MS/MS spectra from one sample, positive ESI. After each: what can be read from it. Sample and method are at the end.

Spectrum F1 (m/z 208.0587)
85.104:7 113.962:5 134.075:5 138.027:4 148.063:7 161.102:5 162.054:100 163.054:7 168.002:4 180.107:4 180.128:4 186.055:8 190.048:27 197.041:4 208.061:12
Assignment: Likely formula C10H9NO4 ([M+H]+, ion C10H10NO4+). This scan alone may not settle the call. Estimated probability 0.89. Eluted at 1.5 min.
Annotated peaks: 162.054 C9H8NO2+; 190.048 C10H8NO3+; 208.061 C10H10NO4+ precursor

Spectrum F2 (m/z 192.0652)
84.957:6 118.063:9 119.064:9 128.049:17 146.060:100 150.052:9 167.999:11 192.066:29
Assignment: [M+H]+ of C10H9NO3, probably (2-oxo-2,3-dihydro-1H-indol-3-yl)acetic acid, O=C(O)CC1C(O)=Nc2ccccc21. Estimated probability 0.83. Eluted at 2.3 min.
Chance of each structure for C10H9NO3 [M+H]+: (2-oxo-2,3-dihydro-1H-indol-3-yl)acetic acid, O=C(O)CC1C(O)=Nc2ccccc21: 0.83; other: 0.17
Annotated peaks: 128.049 C9H6N+; 146.060 C9H8NO+; 192.066 C10H10NO3+ precursor

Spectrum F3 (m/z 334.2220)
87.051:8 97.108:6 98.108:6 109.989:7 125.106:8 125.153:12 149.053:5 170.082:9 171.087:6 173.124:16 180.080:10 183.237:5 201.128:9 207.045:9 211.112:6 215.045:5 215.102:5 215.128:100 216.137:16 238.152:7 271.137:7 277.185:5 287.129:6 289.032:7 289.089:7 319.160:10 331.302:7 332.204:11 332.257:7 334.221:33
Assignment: Candidate ion formulas, none certain: C16H32NO6+ (31% of fragment height). Fragments with one fitting formula: 125.106 C7H13N2+. Eluted at 2.5 min.

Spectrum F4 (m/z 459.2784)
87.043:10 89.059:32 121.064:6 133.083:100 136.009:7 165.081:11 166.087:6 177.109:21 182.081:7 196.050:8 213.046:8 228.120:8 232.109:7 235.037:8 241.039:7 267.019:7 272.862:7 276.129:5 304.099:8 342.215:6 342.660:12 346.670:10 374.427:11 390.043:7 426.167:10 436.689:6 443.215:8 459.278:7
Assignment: Ion formula probably C20H43O11+. Some main peaks are unassigned, so the spectrum may be mixed. Eluted at 2.5 min.

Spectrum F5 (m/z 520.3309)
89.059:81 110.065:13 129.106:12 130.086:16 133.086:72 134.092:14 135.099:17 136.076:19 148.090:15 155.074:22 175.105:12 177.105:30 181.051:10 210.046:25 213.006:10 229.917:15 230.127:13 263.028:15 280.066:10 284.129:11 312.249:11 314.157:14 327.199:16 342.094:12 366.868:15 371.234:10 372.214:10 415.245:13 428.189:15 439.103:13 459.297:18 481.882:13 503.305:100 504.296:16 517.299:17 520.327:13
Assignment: [M+NH4]+ of C22H46O12, probably undecaethylene glycol, OCCOCCOCCOCCOCCOCCOCCOCCOCCOCCOCCO. Eluted at 2.5 min.

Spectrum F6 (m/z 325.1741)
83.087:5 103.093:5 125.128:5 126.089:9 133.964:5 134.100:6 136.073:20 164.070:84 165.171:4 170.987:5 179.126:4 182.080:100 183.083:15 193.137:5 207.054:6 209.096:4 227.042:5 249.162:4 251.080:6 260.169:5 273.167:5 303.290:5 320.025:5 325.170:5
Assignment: Ion formula probably C16H25N2O5+. This scan alone may not settle the call. Estimated probability 0.69. Eluted at 2.6 min.
Annotated peaks: 164.070 C9H10NO2+; 179.126 C8H19O4+; 182.080 C9H12NO3+; 209.096 C15H13O+

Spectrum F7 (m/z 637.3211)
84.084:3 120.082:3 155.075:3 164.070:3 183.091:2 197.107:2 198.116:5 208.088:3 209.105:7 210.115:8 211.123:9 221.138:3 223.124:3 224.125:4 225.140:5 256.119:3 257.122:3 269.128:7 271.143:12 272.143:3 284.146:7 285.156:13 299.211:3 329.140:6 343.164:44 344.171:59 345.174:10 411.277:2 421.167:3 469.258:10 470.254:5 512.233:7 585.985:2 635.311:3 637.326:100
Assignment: Ion formula probably C34H45N4O8+. Another ion of the same compound would help confirm this. Estimated probability 0.53. Eluted at 2.7 min.
Annotated peaks: 164.070 C9H10NO2+; 183.091 C12H11N2+; 197.107 C13H13N2+; 209.105 C11H15NO3+•; 210.115 C14H14N2+•; 211.123 C14H15N2+; 256.119 C12H18NO5+; 269.128 C16H17N2O2+; 271.143 C16H19N2O2+; 285.156 C12H21N4O4+; 299.211 C19H27N2O+; 343.164 C19H23N2O4+; 344.171 C16H26NO7+; 637.326 C34H45N4O8+ precursor

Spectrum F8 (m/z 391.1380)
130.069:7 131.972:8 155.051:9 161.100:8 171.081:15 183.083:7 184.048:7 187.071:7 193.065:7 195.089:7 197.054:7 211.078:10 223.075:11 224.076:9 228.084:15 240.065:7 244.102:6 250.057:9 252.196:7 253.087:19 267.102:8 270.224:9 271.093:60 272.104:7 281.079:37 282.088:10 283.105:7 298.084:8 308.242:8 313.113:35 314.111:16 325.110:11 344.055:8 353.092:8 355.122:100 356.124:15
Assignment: Likely formula C20H22O8 ([M+H]+, ion C20H23O8+). Eluted at 2.8 min.

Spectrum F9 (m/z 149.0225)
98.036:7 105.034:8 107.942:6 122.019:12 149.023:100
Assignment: Composition C8H5O3+; not identified further. Possibly formed in the source. Eluted at 2.8 min.

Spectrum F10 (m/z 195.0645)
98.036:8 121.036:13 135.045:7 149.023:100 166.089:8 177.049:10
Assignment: Tentatively Monoethyl phthalate, CCOC(=O)c1ccccc1C(=O)O (C10H10O4, [M+H]+). Likely class: Benzene and substituted derivatives. Estimated probability 0.50. Eluted at 2.8 min.
Chance of each structure for C10H10O4 [M+H]+: Monoethyl phthalate, CCOC(=O)c1ccccc1C(=O)O: 0.50; other: 0.50
Annotated peaks: 149.023 C8H5O3+

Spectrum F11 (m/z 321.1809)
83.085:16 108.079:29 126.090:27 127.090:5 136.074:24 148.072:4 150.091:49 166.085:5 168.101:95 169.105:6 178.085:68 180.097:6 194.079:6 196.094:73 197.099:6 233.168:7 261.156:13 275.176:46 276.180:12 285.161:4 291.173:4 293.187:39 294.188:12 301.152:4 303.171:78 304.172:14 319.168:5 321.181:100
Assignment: Likely formula C17H24N2O4 ([M+H]+, ion C17H25N2O4+). This scan alone may not settle the call. Estimated probability 0.81. Eluted at 2.8 min.
Annotated peaks: 83.085 C6H11+; 126.090 C7H12NO+; 150.091 C9H12NO+; 166.085 C9H12NO2+; 168.101 C9H14NO2+; 178.085 C10H12NO2+; 275.176 C16H23N2O2+; 303.171 C17H23N2O3+; 321.181 C17H25N2O4+ precursor

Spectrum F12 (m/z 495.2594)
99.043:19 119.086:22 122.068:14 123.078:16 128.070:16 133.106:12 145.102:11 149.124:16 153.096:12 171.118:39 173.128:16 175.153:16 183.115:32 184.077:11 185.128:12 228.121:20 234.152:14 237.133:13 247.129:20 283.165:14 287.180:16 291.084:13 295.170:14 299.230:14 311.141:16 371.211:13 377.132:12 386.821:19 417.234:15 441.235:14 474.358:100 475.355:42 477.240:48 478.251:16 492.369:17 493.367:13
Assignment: Fragments with one fitting formula: 145.102 C11H13+, 119.086 C9H11+. Eluted at 2.8 min.

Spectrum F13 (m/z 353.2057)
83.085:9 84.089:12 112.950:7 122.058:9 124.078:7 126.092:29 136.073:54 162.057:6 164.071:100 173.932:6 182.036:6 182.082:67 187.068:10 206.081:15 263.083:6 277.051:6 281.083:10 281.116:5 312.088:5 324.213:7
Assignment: Likely formula C18H28N2O5 ([M+H]+, ion C18H29N2O5+). This scan alone may not settle the call. Estimated probability 0.71. Eluted at 2.9 min.
Annotated peaks: 83.085 C6H11+; 126.092 C7H12NO+; 182.082 C12H10N2+•; 206.081 C11H12NO3+

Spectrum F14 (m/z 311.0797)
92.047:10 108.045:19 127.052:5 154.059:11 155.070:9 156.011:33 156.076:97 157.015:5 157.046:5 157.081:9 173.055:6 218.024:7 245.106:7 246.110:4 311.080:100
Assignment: [M+H]+ of C12H14N4O4S, probably Sulfadimethoxine, COc1cc(NS(=O)(=O)c2ccc(N)cc2)nc(OC)n1. Estimated probability 0.77. Eluted at 2.9 min.
Chance of each structure for C12H14N4O4S [M+H]+: Sulfadimethoxine, COc1cc(NS(=O)(=O)c2ccc(N)cc2)nc(OC)n1: 0.77; sulphamoprine, COc1cc(OC)nc(NS(=O)(=O)c2ccc(N)cc2)n1: 0.09; Sulfadoxine, COc1ncnc(NS(=O)(=O)c2ccc(N)cc2)c1OC: 0.05; other: 0.09
Annotated peaks: 108.045 C6H6NO+; 155.070 C8H11O3+; 156.011 C6H6NO2S+; 156.076 C6H10N3O2+; 173.055 C6H9N2O4+; 311.080 C12H15N4O4S+ precursor

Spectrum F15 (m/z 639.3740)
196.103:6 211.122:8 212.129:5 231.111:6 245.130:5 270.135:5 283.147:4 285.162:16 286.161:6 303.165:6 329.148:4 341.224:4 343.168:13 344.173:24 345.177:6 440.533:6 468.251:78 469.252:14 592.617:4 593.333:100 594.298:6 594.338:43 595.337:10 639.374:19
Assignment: Likely formula C35H50N4O7 ([M+H]+, ion C35H51N4O7+). Likely class: Tetrapyrroles and derivatives. Estimated probability 0.88. Eluted at 2.9 min.
Annotated peaks: 211.122 C14H15N2+; 231.111 C13H15N2O2+; 245.130 C19H17+; 283.147 C22H19+; 285.162 C22H21+; 286.161 C9H24N3O7+; 303.165 C12H23N4O5+; 329.148 C18H21N2O4+; 341.224 C26H29+; 343.168 C24H23O2+; 344.173 C22H22N3O+; 468.251 C28H36O6+•; 593.333 C33H45N4O6+; 639.374 C35H51N4O7+ precursor

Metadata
Organism or sample type: Homo sapiens
Acquired on: maXis
Study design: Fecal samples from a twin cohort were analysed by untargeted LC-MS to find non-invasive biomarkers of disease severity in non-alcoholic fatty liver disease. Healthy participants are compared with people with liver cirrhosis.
Sample metadata: extract: methanol-water (1:1); clinical group: healthy; material: feces; method: reverse phase C18, ESI positive, maXis II
Study: twin study
MassIVE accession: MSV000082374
